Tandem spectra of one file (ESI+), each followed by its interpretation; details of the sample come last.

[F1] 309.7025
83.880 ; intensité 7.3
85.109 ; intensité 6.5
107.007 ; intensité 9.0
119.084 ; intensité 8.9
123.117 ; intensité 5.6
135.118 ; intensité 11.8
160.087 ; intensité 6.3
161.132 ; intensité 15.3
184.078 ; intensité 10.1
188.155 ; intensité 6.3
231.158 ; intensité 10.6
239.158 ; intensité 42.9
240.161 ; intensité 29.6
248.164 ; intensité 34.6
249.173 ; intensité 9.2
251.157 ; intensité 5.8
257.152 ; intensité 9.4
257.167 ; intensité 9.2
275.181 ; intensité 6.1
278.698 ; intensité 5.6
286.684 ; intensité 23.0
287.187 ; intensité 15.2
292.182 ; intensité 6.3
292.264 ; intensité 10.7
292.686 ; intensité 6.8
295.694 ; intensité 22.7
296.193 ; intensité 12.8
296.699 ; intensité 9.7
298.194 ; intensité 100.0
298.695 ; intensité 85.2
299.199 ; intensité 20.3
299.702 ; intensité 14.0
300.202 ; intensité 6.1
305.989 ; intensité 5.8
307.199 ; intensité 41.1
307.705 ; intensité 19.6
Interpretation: No annotation. Retention time: 528 s.

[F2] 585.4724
83.085 ; intensité 7.8 [C6H11+]
95.086 ; intensité 8.2 [C7H11+]
121.100 ; intensité 12.5
123.116 ; intensité 11.1 [C9H15+]
147.117 ; intensité 8.0 [C11H15+]
151.115 ; intensité 9.6
159.114 ; intensité 6.8
162.093 ; intensité 6.8
165.090 ; intensité 8.3
167.113 ; intensité 6.8
199.143 ; intensité 9.1
209.156 ; intensité 14.6
235.209 ; intensité 7.6
243.111 ; intensité 7.9
243.206 ; intensité 9.0
253.217 ; intensité 15.0 [C16H29O2+]
261.222 ; intensité 10.8 [C18H29O+]
271.224 ; intensité 14.1
279.234 ; intensité 98.1 [C18H31O2+]
280.234 ; intensité 16.3
297.244 ; intensité 67.3 [C18H33O3+]
298.249 ; intensité 18.7
315.250 ; intensité 35.7
316.260 ; intensité 11.5
549.454 ; intensité 7.2 [C34H61O5+ (loss of 2 H2O)]
556.538 ; intensité 7.4
559.339 ; intensité 30.2
560.336 ; intensité 28.4
561.343 ; intensité 14.1
567.461 ; intensité 100.0 [C34H63O6+ (loss of H2O)]
568.468 ; intensité 31.3
577.343 ; intensité 20.6
578.346 ; intensité 8.8
582.342 ; intensité 7.1
583.276 ; intensité 8.4
585.472 ; intensité 21.4 [C34H65O7+ (precursor)]
Interpretation: Best ion formula, uncertain: C34H65O7+. Retention time: 528 s.

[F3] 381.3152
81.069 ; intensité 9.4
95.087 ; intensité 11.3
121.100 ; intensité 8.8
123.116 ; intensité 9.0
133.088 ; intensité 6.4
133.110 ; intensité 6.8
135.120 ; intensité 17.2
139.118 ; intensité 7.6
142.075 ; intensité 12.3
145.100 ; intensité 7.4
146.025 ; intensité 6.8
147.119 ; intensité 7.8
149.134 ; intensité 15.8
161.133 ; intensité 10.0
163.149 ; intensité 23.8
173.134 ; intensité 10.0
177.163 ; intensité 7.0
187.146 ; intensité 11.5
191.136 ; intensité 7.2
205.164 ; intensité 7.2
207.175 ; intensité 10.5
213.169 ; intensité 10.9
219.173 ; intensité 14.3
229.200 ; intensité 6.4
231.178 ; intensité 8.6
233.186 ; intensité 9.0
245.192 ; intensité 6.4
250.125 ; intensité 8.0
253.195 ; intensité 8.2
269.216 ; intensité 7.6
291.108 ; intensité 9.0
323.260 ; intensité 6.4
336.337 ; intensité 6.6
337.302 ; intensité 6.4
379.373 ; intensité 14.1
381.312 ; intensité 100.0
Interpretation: Small ions: 173.134 C13H17+, 163.149 C12H19+, 161.133 C12H17+, 149.134 C11H17+. Retention time: 529 s.

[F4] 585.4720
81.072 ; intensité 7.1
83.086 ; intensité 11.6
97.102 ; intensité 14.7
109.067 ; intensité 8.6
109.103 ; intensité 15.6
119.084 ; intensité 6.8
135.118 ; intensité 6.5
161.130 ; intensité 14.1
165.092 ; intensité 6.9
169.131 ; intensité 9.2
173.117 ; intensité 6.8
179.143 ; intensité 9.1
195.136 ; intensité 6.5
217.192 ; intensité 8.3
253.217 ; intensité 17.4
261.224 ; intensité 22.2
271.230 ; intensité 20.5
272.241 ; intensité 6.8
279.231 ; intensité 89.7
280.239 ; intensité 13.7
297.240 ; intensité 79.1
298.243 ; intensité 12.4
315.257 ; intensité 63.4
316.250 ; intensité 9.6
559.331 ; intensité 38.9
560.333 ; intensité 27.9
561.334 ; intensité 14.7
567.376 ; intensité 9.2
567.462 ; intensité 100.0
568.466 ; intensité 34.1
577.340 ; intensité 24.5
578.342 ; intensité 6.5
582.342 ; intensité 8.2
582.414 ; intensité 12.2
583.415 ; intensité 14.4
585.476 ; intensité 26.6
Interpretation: Best ion formula, uncertain: C34H65O7+. This scan alone may not settle the call. Retention time: 529 s.

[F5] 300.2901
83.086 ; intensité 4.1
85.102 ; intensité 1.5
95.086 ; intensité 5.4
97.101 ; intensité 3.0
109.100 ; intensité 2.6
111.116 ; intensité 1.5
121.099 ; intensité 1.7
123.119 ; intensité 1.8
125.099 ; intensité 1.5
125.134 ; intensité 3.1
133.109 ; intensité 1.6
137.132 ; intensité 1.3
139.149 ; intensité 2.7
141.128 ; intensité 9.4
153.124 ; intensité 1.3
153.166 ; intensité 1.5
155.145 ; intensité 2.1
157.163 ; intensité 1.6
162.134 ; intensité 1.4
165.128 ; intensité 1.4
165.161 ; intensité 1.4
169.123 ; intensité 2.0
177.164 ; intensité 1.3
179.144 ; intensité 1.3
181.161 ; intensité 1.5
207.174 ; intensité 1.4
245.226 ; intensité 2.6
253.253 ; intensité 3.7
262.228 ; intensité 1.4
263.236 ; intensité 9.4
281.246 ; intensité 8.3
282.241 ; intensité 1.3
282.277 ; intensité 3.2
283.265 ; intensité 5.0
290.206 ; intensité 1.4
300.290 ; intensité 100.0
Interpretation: Best ion formula, uncertain: C18H38NO2+. Retention time: 532 s.

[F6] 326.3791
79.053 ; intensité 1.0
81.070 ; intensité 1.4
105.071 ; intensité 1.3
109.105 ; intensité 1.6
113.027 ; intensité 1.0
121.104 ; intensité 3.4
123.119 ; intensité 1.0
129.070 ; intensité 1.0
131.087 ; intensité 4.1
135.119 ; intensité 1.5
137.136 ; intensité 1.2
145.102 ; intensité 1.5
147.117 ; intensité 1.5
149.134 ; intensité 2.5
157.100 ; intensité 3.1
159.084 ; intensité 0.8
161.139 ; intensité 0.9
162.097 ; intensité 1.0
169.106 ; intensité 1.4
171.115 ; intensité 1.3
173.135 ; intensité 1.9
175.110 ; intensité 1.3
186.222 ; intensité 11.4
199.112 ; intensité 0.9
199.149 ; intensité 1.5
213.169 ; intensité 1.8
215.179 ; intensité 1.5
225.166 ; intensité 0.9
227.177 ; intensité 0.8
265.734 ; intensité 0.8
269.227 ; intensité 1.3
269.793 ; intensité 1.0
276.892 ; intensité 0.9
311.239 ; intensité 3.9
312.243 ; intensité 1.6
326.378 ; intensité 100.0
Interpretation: Tentatively Didecyl-dimethylammonium, CCCCCCCCCC[N+](C)(C)CCCCCCCCCC or a related isomer (C22H48N, [M]+). Retention time: 532 s.

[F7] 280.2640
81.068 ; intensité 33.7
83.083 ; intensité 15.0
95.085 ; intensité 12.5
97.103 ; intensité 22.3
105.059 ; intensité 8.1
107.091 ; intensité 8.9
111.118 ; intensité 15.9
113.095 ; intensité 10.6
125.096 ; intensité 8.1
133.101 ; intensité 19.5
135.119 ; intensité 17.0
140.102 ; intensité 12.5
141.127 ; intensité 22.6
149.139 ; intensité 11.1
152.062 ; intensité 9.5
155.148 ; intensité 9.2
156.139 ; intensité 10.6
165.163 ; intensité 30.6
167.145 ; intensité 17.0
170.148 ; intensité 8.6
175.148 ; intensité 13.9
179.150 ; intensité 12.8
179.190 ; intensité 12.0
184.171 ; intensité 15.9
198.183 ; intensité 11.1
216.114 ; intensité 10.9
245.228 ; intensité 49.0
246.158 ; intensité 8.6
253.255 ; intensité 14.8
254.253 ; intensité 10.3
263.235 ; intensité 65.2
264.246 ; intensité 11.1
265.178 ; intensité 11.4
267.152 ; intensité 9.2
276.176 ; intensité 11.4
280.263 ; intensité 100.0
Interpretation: The ion is C18H34NO+. Retention time: 532 s.

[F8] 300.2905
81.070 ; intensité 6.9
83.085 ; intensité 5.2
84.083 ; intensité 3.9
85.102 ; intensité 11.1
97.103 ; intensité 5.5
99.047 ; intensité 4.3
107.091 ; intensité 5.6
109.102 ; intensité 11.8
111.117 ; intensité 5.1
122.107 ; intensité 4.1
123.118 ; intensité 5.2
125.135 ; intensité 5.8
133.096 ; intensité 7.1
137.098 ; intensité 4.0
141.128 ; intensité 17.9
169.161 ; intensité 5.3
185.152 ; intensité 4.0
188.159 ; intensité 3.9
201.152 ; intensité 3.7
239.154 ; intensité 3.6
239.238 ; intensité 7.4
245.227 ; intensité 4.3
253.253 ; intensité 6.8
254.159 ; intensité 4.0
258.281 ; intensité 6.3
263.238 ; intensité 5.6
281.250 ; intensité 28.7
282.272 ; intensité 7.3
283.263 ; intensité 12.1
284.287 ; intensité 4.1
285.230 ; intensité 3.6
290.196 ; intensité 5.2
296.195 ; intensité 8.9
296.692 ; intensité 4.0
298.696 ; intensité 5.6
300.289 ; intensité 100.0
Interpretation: Best ion formula, uncertain: C18H38NO2+. Retention time: 533 s.

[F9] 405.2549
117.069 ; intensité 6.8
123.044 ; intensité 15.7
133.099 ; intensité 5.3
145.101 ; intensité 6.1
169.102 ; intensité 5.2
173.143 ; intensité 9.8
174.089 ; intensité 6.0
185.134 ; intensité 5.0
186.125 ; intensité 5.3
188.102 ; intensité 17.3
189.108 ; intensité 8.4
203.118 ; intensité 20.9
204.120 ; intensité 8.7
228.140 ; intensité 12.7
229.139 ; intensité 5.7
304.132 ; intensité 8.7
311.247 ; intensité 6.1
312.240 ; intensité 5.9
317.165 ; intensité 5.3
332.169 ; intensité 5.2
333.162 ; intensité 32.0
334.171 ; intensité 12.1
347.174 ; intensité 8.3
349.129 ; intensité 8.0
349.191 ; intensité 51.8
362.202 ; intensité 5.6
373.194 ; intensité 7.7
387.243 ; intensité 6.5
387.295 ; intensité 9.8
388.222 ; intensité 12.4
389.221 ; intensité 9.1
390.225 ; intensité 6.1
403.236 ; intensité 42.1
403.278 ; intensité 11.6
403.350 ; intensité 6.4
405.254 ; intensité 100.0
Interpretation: Best ion formula, uncertain: C26H33N2O2+. Retention time: 534 s.

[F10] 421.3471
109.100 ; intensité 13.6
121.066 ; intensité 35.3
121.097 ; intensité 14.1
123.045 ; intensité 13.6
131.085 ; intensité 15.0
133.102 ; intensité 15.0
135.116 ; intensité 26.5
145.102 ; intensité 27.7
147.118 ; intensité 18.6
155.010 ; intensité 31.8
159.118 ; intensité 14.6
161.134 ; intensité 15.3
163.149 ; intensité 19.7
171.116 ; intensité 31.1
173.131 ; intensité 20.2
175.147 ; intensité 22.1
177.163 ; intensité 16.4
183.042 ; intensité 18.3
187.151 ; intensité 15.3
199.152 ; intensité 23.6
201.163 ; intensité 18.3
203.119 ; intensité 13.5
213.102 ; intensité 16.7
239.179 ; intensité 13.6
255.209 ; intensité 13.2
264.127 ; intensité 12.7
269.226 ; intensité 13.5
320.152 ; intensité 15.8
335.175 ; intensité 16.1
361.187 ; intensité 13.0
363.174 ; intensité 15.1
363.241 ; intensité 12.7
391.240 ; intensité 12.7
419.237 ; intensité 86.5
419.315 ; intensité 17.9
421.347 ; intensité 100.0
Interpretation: Best ion formula, uncertain: C30H45O+. Retention time: 534 s.

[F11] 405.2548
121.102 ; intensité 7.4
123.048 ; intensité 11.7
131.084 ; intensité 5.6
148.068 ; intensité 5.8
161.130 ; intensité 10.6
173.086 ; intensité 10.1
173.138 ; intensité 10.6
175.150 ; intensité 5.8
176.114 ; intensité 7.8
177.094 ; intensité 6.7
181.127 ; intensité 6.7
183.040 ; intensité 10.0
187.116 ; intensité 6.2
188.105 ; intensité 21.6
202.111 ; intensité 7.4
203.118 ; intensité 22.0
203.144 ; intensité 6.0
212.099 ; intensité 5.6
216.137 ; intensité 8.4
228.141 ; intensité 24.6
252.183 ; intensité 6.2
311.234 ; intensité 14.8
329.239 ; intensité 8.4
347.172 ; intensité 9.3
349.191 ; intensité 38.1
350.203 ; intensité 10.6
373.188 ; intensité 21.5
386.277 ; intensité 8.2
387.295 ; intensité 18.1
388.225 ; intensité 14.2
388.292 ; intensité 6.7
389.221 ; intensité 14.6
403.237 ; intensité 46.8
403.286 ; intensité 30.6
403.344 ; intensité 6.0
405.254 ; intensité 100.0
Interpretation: Losses from the precursor: C4H8 to 349.191. Small ions: 121.102 C9H13+. Retention time: 534 s.

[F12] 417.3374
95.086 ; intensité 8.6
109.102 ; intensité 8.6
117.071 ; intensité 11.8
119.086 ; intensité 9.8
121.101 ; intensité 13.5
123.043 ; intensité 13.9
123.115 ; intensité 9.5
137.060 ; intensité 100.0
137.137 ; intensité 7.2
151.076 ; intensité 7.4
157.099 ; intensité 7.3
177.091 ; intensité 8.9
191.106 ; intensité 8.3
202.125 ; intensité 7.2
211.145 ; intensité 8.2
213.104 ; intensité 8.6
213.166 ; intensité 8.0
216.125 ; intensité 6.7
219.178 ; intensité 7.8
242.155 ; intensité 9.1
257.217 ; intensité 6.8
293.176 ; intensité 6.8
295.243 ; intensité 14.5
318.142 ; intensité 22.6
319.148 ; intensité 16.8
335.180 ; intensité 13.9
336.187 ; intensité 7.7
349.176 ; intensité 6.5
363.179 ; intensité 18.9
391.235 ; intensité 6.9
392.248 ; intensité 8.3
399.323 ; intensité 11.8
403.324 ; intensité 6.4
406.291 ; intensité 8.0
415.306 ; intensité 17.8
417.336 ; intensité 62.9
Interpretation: The ion is C27H45O3+. Retention time: 535 s.

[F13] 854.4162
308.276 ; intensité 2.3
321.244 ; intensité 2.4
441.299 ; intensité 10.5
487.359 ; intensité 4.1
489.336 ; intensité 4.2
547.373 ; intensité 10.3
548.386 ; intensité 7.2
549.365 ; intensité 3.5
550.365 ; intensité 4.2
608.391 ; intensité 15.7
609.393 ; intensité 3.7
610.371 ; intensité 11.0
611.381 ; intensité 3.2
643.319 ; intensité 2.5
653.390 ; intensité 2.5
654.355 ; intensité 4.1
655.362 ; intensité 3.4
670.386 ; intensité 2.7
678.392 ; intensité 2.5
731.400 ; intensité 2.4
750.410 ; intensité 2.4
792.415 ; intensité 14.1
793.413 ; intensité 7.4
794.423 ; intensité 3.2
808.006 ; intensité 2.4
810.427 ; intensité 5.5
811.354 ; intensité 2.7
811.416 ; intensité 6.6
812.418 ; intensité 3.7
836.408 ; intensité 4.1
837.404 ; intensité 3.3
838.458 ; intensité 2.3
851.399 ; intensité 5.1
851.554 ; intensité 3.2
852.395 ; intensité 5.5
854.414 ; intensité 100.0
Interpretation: Losses from the precursor: H2O to 836.408, CO2 to 810.427. Retention time: 535 s.

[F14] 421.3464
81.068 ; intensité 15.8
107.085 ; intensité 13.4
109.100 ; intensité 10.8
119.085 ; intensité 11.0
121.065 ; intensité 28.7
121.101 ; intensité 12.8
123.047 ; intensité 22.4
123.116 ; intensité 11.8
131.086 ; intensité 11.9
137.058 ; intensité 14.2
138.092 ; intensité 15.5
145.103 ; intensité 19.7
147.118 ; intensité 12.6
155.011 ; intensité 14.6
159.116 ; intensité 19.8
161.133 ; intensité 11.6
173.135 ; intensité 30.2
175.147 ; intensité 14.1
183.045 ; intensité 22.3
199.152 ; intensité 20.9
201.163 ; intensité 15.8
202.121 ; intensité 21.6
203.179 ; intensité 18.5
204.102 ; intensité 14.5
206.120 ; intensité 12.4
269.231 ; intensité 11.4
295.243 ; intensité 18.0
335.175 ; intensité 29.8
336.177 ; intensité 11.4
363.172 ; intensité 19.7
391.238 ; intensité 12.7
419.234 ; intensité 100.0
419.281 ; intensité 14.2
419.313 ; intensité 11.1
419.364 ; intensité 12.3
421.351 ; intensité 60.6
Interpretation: Small ions: 161.133 C12H17+, 147.118 C11H15+, 138.092 C8H12NO+, 131.086 C10H11+, 121.101 C9H13+. Retention time: 535 s.

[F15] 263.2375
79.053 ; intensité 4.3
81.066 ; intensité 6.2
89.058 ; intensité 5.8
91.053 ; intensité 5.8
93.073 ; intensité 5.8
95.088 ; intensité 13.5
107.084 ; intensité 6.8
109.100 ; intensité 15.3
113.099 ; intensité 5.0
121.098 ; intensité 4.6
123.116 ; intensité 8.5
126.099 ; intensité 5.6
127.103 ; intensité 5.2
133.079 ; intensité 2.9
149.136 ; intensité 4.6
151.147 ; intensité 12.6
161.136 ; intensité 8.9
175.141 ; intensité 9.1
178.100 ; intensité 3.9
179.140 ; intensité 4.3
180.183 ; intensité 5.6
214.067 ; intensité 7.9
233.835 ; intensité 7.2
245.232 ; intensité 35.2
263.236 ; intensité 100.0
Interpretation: The ion is C18H31O+. This scan alone may not settle the call. Retention time: 538 s.

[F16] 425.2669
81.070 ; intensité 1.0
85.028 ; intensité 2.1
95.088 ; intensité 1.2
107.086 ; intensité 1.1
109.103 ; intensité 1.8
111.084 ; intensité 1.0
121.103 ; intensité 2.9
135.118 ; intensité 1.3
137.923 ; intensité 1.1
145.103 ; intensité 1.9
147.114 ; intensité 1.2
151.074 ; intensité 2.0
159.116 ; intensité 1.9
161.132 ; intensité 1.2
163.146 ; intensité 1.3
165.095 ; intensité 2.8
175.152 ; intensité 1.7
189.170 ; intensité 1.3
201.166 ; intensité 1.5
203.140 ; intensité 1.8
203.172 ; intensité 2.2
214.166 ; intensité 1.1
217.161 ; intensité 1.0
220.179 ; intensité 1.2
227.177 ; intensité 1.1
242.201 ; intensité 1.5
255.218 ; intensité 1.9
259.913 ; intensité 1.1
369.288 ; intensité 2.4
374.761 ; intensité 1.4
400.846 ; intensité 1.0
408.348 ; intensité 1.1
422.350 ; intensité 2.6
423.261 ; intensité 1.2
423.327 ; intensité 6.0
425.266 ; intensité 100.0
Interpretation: Best ion formula, uncertain: C25H38NaO4+. This ion alone may not settle the call. Retention time: 538 s.

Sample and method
Species: Mus musculus
Instrument: maXis
Preparation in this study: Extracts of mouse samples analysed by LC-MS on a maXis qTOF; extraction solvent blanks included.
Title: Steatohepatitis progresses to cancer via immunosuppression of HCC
